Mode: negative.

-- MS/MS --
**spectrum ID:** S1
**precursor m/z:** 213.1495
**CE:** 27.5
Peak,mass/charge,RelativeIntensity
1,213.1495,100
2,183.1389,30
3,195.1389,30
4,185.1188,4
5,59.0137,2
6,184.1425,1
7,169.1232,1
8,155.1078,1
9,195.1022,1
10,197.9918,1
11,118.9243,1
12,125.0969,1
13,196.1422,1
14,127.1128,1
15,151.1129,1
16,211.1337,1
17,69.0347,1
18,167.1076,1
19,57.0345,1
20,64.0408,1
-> Ion C12H21O3-, likely [M-H]- of C12H22O3; structure open. Estimated probability 0.98.
Peak assignments: 59.0137 C2H3O2- | 155.1078 C9H15O2- (loss of C3H6O) | 169.1232 C10H17O2- (loss of C2H4O) | 183.1389 C11H19O2- (loss of CH2O) | 185.1188 C10H17O3- (loss of C2H4) | 195.1389 C12H19O2- (loss of H2O) | 213.1495 C12H21O3- precursor

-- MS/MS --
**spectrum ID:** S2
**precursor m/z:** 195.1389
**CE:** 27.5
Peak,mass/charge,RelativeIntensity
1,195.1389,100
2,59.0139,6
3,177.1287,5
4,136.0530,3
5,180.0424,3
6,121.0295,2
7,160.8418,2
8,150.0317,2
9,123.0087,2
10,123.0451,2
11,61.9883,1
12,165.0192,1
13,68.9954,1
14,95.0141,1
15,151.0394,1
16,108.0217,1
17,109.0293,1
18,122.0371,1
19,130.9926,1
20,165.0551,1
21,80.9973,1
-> Ion formula C12H19O2-; adduct and structure open.

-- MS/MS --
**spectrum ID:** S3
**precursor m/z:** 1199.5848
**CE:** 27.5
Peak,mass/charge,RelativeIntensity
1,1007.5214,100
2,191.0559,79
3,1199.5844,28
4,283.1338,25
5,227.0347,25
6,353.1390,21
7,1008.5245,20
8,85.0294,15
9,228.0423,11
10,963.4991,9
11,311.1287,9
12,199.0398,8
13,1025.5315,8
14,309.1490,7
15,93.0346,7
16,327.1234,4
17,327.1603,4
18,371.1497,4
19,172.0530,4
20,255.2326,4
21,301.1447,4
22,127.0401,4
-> Small ions: 93.0346 C6H5O-, 85.0294 C4H5O2-.

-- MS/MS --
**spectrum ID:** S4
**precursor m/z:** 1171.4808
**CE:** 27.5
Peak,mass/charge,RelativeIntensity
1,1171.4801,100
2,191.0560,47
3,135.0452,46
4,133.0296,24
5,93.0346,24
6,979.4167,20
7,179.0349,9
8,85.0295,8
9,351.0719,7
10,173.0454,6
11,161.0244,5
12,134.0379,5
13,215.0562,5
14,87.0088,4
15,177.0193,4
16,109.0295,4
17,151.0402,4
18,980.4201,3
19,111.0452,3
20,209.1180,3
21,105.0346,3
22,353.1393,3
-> Small ions: 111.0452 C6H7O2-, 109.0295 C6H5O2-, 93.0346 C6H5O-, 87.0088 C3H3O3-, 85.0295 C4H5O2-.

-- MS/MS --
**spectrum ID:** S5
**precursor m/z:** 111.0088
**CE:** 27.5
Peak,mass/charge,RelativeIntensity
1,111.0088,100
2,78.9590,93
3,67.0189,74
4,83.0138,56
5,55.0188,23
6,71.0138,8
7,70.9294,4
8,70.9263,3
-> Ion C5H3O3-, likely [M-H]- of C5H4O3; structure open. Estimated probability 1.00.
Peak assignments: 55.0188 C3H3O- (loss of C2O2) | 67.0189 C4H3O- (loss of CO2) | 83.0138 C4H3O2- (loss of CO) | 111.0088 C5H3O3- precursor
Structure candidates for C5H4O3 [M-H]-, most likely first: 3-hydroxy-2H-pyran-2-one, O=c1occcc1O 0.30 | 5-hydroxyfuran-2-carbaldehyde, O=Cc1ccc(O)o1 0.11 | 3-hydroxyfuran-2-carbaldehyde, O=Cc1occc1O 0.06 | 5-hydroxypyran-2-one, O=c1ccc(O)co1 0.05 | 5-hydroxycyclopent-3-ene-1,2-dione, O=C1C=CC(O)C1=O (in silico) 0.03 | none of these 0.45

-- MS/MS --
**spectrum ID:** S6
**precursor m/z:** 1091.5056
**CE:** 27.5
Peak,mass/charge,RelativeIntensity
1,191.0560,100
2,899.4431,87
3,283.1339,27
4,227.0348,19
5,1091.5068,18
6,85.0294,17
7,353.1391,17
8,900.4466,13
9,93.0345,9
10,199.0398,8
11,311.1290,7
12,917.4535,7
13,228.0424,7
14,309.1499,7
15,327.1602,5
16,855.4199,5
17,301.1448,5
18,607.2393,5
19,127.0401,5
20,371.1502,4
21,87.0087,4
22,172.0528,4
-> Small ions: 93.0345 C6H5O-, 85.0294 C4H5O2-.

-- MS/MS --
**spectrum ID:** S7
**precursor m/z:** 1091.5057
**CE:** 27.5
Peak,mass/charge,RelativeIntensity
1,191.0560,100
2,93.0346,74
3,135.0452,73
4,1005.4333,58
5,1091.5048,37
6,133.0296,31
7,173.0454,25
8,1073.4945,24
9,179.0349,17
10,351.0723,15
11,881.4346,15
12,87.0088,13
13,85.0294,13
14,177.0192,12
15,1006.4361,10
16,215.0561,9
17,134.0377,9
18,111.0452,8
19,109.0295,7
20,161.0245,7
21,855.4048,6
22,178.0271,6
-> Losses from the precursor: H2O to 1073.4945. Small ions: 111.0452 C6H7O2-, 109.0295 C6H5O2-, 93.0346 C6H5O-, 87.0088 C3H3O3-, 85.0294 C4H5O2-.

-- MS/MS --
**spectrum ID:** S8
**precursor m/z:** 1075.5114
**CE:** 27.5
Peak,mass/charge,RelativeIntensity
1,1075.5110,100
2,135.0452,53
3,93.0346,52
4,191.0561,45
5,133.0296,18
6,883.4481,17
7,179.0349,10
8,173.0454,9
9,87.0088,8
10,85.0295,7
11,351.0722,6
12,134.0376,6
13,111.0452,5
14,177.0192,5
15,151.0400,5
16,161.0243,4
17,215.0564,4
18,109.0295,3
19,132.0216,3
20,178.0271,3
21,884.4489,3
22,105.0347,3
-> Small ions: 111.0452 C6H7O2-, 109.0295 C6H5O2-, 93.0346 C6H5O-, 87.0088 C3H3O3-, 85.0295 C4H5O2-.

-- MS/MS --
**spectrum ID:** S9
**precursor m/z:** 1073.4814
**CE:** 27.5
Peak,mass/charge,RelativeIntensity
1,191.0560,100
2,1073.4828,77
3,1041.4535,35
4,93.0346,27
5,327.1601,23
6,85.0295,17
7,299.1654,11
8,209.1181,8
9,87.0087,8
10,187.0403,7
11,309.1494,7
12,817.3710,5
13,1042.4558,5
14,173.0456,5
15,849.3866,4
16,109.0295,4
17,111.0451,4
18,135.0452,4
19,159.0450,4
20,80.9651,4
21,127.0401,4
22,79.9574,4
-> Tentative composition C51H77O24-. Estimated probability 0.52.
Peak assignments: 85.0295 C4H5O2- | 87.0087 C3H3O3- | 93.0346 C6H5O- | 109.0295 C6H5O2- | 111.0451 C6H7O2- | 173.0456 C7H9O5- | 187.0403 C11H7O3- | 191.0560 C7H11O6- | 209.1181 C12H17O3- | 299.1654 C19H23O3- | 309.1494 C20H21O3- | 327.1601 C20H23O4- | 817.3710 C35H61O21- | 1041.4535 C50H73O23- (loss of CH4O) | 1073.4828 C51H77O24- precursor

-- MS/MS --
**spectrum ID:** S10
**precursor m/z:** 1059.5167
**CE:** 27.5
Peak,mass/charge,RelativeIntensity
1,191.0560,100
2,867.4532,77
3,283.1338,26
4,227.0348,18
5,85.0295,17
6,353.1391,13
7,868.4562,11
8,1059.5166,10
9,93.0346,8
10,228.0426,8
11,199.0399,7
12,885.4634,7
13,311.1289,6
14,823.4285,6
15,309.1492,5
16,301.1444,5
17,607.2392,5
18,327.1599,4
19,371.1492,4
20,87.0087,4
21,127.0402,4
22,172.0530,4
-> Small ions: 93.0346 C6H5O-, 85.0295 C4H5O2-.

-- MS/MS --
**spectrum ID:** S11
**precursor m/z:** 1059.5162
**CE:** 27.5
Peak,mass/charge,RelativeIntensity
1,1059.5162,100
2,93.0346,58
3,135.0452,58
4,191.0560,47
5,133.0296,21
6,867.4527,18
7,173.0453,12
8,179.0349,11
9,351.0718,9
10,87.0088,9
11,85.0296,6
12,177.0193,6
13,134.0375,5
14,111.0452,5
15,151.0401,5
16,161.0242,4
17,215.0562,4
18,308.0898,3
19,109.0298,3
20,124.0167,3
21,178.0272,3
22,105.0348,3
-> Small ions: 111.0452 C6H7O2-, 109.0298 C6H5O2-, 93.0346 C6H5O-, 87.0088 C3H3O3-, 85.0296 C4H5O2-.

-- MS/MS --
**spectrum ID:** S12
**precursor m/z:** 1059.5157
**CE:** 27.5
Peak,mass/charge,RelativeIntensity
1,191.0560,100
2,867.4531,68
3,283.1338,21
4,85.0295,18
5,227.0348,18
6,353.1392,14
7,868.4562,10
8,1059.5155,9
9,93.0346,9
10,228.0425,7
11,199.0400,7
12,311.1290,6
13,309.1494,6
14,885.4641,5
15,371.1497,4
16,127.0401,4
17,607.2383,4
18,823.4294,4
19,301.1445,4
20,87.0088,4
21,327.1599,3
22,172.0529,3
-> Small ions: 93.0346 C6H5O-, 85.0295 C4H5O2-.

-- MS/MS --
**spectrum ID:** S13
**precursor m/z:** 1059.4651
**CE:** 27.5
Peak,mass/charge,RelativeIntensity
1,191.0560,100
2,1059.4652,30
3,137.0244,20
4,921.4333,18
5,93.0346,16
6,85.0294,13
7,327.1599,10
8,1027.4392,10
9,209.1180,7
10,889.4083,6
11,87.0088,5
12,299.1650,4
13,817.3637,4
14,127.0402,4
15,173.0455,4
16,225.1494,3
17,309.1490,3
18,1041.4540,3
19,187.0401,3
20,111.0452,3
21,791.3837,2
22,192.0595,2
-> Small ions: 93.0346 C6H5O-, 85.0294 C4H5O2-.

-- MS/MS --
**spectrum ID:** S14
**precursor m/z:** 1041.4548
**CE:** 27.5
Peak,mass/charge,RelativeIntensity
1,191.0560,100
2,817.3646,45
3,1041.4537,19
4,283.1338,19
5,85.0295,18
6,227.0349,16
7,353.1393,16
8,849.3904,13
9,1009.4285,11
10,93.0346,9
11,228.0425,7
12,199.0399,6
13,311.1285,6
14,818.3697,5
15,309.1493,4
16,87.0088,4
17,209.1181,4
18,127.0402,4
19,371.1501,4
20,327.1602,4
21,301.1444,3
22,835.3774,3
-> Losses from the precursor: CH4O to 1009.4285. Small ions: 93.0346 C6H5O-, 85.0295 C4H5O2-.

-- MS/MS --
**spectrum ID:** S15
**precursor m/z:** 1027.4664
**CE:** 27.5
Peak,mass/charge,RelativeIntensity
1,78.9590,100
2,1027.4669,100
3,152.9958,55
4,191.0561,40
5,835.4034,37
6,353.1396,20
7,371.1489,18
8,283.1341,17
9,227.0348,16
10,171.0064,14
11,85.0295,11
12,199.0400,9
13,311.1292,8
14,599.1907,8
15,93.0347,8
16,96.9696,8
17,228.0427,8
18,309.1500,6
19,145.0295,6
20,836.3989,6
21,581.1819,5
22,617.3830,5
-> Small ions: 93.0347 C6H5O-, 85.0295 C4H5O2-.

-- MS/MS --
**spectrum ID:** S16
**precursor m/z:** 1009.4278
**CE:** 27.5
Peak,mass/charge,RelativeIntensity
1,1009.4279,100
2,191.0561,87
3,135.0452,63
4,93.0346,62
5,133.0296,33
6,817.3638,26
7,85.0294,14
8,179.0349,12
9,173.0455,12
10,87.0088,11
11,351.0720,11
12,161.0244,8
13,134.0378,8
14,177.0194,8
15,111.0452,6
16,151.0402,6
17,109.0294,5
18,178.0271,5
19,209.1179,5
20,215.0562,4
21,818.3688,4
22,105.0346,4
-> Small ions: 111.0452 C6H7O2-, 109.0294 C6H5O2-, 93.0346 C6H5O-, 87.0088 C3H3O3-, 85.0294 C4H5O2-.

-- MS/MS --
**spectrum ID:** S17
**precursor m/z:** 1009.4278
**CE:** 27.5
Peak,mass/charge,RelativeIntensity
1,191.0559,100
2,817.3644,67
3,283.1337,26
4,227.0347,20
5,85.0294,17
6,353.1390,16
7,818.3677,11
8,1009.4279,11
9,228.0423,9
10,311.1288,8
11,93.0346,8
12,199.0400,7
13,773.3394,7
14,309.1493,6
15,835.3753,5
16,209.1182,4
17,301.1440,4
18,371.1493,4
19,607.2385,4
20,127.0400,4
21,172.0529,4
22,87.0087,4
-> Small ions: 93.0346 C6H5O-, 85.0294 C4H5O2-.

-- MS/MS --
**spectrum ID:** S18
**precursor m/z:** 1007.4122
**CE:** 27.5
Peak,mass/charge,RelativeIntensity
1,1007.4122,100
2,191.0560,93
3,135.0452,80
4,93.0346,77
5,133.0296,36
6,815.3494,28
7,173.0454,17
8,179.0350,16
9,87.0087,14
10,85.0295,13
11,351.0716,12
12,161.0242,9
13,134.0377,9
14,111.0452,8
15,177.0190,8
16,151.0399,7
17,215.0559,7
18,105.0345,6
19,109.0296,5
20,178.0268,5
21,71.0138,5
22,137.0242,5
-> Small ions: 111.0452 C6H7O2-, 109.0296 C6H5O2-, 93.0346 C6H5O-, 87.0087 C3H3O3-, 85.0295 C4H5O2-, 71.0138 C3H3O2-.

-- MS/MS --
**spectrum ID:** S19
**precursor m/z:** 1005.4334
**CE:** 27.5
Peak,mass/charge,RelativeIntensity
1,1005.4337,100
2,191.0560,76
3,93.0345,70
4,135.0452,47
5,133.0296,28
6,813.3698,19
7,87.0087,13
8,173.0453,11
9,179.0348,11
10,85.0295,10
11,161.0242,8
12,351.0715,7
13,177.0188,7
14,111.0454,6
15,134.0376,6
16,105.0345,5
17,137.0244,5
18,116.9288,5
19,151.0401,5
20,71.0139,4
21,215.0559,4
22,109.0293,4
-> Small ions: 111.0454 C6H7O2-, 93.0345 C6H5O-, 87.0087 C3H3O3-, 85.0295 C4H5O2-, 71.0139 C3H3O2-.

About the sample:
Source given for the study: Nyssa sinensis
Acquired on: Q Exactive
Title: Reference metabolome of Nyssa sinensis, several tissues, redundant spectra removed
